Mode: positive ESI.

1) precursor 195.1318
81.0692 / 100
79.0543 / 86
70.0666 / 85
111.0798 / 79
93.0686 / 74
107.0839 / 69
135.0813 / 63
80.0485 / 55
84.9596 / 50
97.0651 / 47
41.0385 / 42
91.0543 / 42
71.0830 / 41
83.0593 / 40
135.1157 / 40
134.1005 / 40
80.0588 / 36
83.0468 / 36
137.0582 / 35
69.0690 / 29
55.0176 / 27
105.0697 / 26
Unknown.

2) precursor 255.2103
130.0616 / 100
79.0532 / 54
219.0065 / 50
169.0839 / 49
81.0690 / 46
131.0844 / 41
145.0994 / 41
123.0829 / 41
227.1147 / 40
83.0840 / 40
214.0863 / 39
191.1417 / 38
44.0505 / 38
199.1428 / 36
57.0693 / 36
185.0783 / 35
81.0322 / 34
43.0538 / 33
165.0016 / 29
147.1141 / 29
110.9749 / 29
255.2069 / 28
Small ions: 57.0693 C4H9+, 44.0505 C2H6N+, 43.0538 C3H7+.

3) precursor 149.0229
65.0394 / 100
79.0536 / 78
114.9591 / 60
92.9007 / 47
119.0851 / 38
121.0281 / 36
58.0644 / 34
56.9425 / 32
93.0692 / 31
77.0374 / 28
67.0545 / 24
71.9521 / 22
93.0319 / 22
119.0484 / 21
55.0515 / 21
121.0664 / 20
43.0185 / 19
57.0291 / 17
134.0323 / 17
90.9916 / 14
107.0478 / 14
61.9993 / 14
Best ion formula, uncertain: C8H5O3+. Much of the strong signal is not assigned to this ion.

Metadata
Organism: Homo sapiens
Acquired on: 6545 Q-TOF LC/MS
Project: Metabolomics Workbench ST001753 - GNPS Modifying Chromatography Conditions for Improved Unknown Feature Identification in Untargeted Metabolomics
